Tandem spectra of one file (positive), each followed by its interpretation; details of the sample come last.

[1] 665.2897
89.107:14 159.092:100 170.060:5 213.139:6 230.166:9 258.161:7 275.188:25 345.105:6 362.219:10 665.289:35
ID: Low-mass fragments fit 159.092 C10H11N2+, 89.107 C4H13N2+. Possible markers: 159.092 (tryptophan immonium). RT 3.5 min.

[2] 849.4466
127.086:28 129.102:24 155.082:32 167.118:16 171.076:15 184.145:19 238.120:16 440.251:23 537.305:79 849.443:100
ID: Low-mass fragments fit 171.076 C7H11N2O3+, 167.118 C9H15N2O+, 155.082 C7H11N2O2+, 129.102 C6H13N2O+, 127.086 C6H11N2O+. RT 3.4 min.

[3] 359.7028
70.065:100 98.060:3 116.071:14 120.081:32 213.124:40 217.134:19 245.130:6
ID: Low-mass fragments fit 120.081 C8H10N+, 116.071 C5H10NO2+, 70.065 C4H8N+. Possible markers: 120.081 (phenylalanine immonium), 70.065 (proline immonium). RT 3.6 min.

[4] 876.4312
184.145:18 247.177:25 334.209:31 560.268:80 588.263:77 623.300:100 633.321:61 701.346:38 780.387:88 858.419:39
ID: Losses from the precursor: H2O to 858.419. RT 3.4 min.

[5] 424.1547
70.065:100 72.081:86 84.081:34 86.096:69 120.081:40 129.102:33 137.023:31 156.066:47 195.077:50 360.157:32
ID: Ion formula probably C19H26N3O6S+. (p = 0.56). RT 3.5 min.
Peak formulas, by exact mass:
- 360.157 = C18H22N3O5+ loss of CH4OS
- 195.077 = C9H11N2O3+
- 156.066 = C7H10NO3+
- 137.023 = C7H5O3+
- 129.102 = C6H13N2O+
- 120.081 = C8H10N+
- 86.096 = C5H12N+
- 84.081 = C5H10N+
- 72.081 = C4H10N+
- 70.065 = C4H8N+

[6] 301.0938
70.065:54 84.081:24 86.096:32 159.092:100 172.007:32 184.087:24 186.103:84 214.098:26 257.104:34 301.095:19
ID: Ion formula probably C14H13N4O4+. This spectrum alone may not be enough to confirm it. (p = 0.69). RT 3.5 min.
Peak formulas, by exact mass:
- 301.095 = precursor
- 257.104 = C13H13N4O2+ loss of CO2
- 214.098 = C12H12N3O+ loss of C2HNO3
- 186.103 = C11H12N3+
- 184.087 = C11H10N3+
- 159.092 = C10H11N2+
- 70.065 = C4H8N+
Possible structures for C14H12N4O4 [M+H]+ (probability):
- 0.38 2-(7,8-dimethyl-2,4-dioxobenzo[g]pteridin-10-yl)acetic acid, Cc1cc2nc3c(=O)[nH]c(=O)nc-3n(CC(=O)O)c2cc1C
- 0.62 none of these

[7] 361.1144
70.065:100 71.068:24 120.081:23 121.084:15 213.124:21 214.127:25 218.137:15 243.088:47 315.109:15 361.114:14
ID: Losses from the precursor: CH2O2 to 315.109. Low-mass fragments fit 120.081 C8H10N+, 70.065 C4H8N+. Possible markers: 120.081 (phenylalanine immonium), 70.065 (proline immonium). Tentative formulas, best first: C16H17N4O6+ (76% of fragment height). RT 3.4 min.

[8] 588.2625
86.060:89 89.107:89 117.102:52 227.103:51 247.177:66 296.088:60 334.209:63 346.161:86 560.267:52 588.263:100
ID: Losses from the precursor: CO to 560.267. Low-mass fragments fit 117.102 C5H13N2O+, 89.107 C4H13N2+, 86.060 C4H8NO+. Tentative formulas, best first: C22H42N3O15+ (96% of fragment height). RT 3.4 min.

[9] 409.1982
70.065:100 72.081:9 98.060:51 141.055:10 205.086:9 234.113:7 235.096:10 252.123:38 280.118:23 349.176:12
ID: Losses from the precursor: C2H4O2 to 349.176. Tentative formulas, best first: C20H29N2O7+ (100% of fragment height). If right, neutral C20H28N2O7, [M+H]+. Under C20H29N2O7+: main product ions: 349.176 C18H25N2O5+, 280.118 C14H18NO5+, 252.123 C13H18NO4+, 235.096 C13H15O4+, 234.113 C13H16NO3+, 205.086 C12H13O3+, 141.055 C7H9O3+, 98.060 C5H8NO+, 72.081 C4H10N+, 70.065 C4H8N+. RT 3.6 min.

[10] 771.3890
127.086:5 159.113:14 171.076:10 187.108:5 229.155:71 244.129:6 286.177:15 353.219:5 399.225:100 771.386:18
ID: Ion formula probably C33H55N8O13+. (p = 0.54). RT 3.5 min.
Peak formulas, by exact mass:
- 771.386 = precursor
- 244.129 = C10H18N3O4+
- 229.155 = C11H21N2O3+
- 187.108 = C8H15N2O3+
- 171.076 = C7H11N2O3+
- 159.113 = C7H15N2O2+
- 127.086 = C6H11N2O+

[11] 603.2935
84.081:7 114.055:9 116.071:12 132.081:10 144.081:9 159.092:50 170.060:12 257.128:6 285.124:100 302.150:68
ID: The ion at 302.150 would be the monomer if this is a proton-bound dimer. Low-mass fragments fit 159.092 C10H11N2+, 144.081 C10H10N+, 132.081 C9H10N+, 116.071 C5H10NO2+, 114.055 C5H8NO2+, 84.081 C5H10N+. Possible markers: 159.092 (tryptophan immonium). Tentative formulas, best first: C31H43N2O10+ (97% of fragment height). RT 3.5 min.

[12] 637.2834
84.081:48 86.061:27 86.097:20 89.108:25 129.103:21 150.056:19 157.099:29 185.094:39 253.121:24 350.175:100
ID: Ion C28H41N6O11+, likely [M+H]+ of C28H40N6O11; structure open. Class: Polypeptides. This scan alone may not settle the call. (p = 0.84). RT 3.5 min.
Peak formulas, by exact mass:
- 350.175 = C22H24NO3+
- 253.121 = C13H13N6+
- 129.103 = C6H13N2O+
- 89.108 = C4H13N2+
- 86.097 = C5H12N+
- 86.061 = C4H8NO+
- 84.081 = C5H10N+

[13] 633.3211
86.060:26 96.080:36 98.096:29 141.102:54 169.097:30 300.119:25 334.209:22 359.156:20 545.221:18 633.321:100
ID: Low-mass fragments fit 98.096 C6H12N+, 96.080 C6H10N+, 86.060 C4H8NO+. RT 3.4 min.

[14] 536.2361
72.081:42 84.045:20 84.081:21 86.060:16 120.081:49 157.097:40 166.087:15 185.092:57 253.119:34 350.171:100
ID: Ion C24H34N5O9+, likely [M+H]+ of C24H33N5O9; structure open. Class: Polypeptides. (p = 0.90). RT 3.5 min.
Peak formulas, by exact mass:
- 350.171 = C17H24N3O5+
- 253.119 = C12H17N2O4+
- 185.092 = C8H13N2O3+
- 166.087 = C9H12NO2+
- 157.097 = C7H13N2O2+
- 120.081 = C8H10N+
- 86.060 = C4H8NO+
- 84.081 = C5H10N+
- 84.045 = C4H6NO+
- 72.081 = C4H10N+
Possible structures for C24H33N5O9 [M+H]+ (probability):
- 0.12 CC(NC(=O)C(N)CC(=O)O)C(=O)N1CCCC1C(=O)NC(CO)C(=O)NC(Cc1ccccc1)C(=O)O (in silico)
- 0.06 CC(N)C(=O)NC(CC(=O)O)C(=O)N1CCCC1C(=O)NC(CO)C(=O)NC(Cc1ccccc1)C(=O)O (in silico)
- 0.82 none of these

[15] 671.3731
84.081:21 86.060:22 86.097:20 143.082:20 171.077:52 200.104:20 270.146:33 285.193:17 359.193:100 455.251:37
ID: Low-mass fragments fit 171.077 C7H11N2O3+, 143.082 C6H11N2O2+, 86.097 C5H12N+, 86.060 C4H8NO+, 84.081 C5H10N+. Possible markers: 86.097 (leucine or isoleucine immonium), 84.081 (lysine or pipecolate immonium). RT 3.4 min.

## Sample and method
Sample origin: Burkholderia
MS platform: Orbitrap ID-X
This injection: extract: XAD resin; method: Orbitrap ID-X LC-MS/MS
Study: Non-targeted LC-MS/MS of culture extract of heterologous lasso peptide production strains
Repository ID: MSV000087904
